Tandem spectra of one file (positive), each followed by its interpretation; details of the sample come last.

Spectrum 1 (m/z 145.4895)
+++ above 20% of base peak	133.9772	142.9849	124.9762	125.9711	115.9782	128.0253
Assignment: Reads as inorganic or metal-containing ion. (p = 0.80). Observed at 4.1 min.

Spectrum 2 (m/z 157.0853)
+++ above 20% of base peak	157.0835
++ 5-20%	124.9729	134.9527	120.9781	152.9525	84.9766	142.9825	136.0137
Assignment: Best ion formula, uncertain: C6H14NaO3+. A better scan would help confirm this. Observed at 4.2 min.

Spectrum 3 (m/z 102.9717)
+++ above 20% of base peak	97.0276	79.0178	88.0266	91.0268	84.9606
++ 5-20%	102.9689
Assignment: Reads as inorganic or metal-containing ion. A better scan would help confirm this. (p = 0.68). Observed at 4.2 min.

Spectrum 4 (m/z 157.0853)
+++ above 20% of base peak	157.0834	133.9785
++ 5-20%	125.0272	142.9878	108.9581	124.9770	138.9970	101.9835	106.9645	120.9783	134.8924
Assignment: Best ion formula, uncertain: C6H14NaO3+. A better scan would help confirm this. Observed at 4.3 min.

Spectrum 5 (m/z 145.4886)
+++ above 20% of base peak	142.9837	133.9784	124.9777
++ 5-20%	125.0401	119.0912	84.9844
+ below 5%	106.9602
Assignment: Reads as inorganic or metal-containing ion. (p = 0.80). Observed at 4.3 min.

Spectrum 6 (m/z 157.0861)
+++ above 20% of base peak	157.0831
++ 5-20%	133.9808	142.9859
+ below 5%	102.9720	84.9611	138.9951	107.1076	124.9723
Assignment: Reads as inorganic or metal-containing ion. (p = 0.80). Observed at 4.4 min.

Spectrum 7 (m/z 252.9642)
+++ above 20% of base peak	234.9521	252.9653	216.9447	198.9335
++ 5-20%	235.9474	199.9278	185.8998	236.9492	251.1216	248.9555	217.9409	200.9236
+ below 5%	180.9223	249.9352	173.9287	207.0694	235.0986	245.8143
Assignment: Reads as inorganic or metal-containing ion. (p = 0.80). Observed at 4.4 min.

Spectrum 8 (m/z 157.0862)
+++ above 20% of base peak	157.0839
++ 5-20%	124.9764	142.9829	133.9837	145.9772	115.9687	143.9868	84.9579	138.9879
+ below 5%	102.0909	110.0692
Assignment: Reads as inorganic or metal-containing ion. A better scan would help confirm this. (p = 0.70). Observed at 4.4 min.

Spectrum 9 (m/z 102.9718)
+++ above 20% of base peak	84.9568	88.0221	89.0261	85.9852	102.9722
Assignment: Reads as inorganic or metal-containing ion. A better scan would help confirm this. (p = 0.75). Observed at 4.5 min.

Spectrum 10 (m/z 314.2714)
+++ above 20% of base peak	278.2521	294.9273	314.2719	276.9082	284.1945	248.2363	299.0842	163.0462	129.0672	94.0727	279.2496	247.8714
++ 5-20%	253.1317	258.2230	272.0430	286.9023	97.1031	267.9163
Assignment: Best ion formula, uncertain: C18H36NO3+. A better scan would help confirm this. Some main peaks are unassigned, so the spectrum may be mixed. Observed at 4.5 min.

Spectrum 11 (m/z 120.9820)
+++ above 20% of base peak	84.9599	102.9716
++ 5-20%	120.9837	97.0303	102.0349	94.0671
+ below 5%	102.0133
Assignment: Reads as inorganic or metal-containing ion. A better scan would help confirm this. (p = 0.72). Observed at 4.6 min.

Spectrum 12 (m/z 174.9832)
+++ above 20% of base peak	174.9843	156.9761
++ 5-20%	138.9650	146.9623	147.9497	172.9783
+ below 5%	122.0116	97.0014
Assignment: Reads as inorganic or metal-containing ion. A better scan would help confirm this. (p = 0.77). Observed at 4.6 min.

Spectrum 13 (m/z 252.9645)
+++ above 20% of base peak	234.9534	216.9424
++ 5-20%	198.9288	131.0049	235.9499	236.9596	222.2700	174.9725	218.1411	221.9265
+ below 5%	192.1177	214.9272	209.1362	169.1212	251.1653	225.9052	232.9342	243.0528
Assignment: Reads as inorganic or metal-containing ion. (p = 0.80). Observed at 4.6 min.

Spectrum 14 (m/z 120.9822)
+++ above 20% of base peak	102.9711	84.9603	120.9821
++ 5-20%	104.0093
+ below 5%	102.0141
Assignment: Reads as inorganic or metal-containing ion. A better scan would help confirm this. (p = 0.77). Observed at 4.8 min.

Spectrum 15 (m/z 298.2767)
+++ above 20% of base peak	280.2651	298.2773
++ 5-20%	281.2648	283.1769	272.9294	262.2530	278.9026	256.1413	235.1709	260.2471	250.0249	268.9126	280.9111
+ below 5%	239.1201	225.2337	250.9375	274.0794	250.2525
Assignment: Best ion formula, uncertain: C18H36NO2+. (p = 0.66). Observed at 4.8 min.
Peak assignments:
250.2525 C17H32N+ loss of CH4O2
262.2530 C18H32N+ loss of 2 H2O
280.2651 C18H34NO+ loss of H2O
298.2773 C18H36NO2+ precursor
Chance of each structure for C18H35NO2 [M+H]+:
Cassine, CC(=O)CCCCCCCCCCC1CCC(O)C(C)N1: 13%
something else: 87%

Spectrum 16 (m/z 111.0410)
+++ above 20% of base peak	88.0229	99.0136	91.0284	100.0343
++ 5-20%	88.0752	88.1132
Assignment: Not annotated. Observed at 4.9 min.

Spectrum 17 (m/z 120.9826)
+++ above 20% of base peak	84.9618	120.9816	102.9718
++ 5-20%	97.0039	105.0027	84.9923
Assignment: Reads as inorganic or metal-containing ion. A better scan would help confirm this. (p = 0.74). Observed at 4.9 min.

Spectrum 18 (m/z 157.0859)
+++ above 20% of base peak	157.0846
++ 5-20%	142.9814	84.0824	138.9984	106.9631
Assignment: Reads as inorganic or metal-containing ion. A better scan would help confirm this. (p = 0.74). Observed at 4.9 min.

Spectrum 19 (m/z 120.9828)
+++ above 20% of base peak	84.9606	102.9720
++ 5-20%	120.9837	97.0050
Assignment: Reads as inorganic or metal-containing ion. A better scan would help confirm this. (p = 0.74). Observed at 5.0 min.

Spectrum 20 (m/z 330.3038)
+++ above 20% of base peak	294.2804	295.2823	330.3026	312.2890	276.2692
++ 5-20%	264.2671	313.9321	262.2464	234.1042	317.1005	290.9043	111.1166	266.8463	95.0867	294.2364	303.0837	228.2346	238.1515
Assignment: Best ion formula, uncertain: C19H40NO3+. A better scan would help confirm this. (p = 0.86). Observed at 5.0 min.
Peak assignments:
95.0867 C7H11+
111.1166 C8H15+
228.2346 C14H30NO+
264.2671 C18H34N+ loss of CH6O3
276.2692 C19H34N+ loss of 3 H2O
294.2804 C19H36NO+ loss of 2 H2O
312.2890 C19H38NO2+ loss of H2O
330.3026 C19H40NO3+ precursor

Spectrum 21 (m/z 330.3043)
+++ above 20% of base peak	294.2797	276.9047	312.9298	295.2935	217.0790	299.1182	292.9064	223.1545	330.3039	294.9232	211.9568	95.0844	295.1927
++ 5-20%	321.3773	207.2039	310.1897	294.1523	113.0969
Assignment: Best ion formula, uncertain: C19H40NO3+. A better scan would help confirm this. Some main peaks are unassigned, so the spectrum may be mixed. Observed at 5.1 min.

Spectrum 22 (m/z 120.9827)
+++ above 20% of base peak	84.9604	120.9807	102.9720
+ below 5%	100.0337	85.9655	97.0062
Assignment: Reads as inorganic or metal-containing ion. A better scan would help confirm this. (p = 0.66). Observed at 5.1 min.

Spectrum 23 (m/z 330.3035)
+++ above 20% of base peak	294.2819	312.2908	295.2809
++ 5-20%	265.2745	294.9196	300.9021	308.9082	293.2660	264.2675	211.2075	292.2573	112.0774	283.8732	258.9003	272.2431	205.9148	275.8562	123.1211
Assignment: Best ion formula, uncertain: C19H40NO3+. (p = 0.53). Observed at 5.1 min.
Peak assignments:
112.0774 C6H10NO+
211.2075 C14H27O+
264.2675 C18H34N+ loss of CH6O3
294.2819 C19H36NO+ loss of 2 H2O
312.2908 C19H38NO2+ loss of H2O

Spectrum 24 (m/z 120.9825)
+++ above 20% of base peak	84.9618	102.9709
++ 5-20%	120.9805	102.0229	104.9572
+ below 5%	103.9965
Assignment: Reads as inorganic or metal-containing ion. A better scan would help confirm this. (p = 0.74). Observed at 5.1 min.

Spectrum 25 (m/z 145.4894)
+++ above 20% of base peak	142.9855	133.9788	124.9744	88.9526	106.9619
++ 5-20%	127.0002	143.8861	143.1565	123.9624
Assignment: Reads as inorganic or metal-containing ion. (p = 0.80). Observed at 5.2 min.

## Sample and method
Source: Homo sapiens
Instrument: maXis
Clinical group: healthy
Method: C18 reverse phase, ESI positive, maXis
Material: facial skin swab
Extract: ethanol-water 1:1
Project: Shiseido skin samples
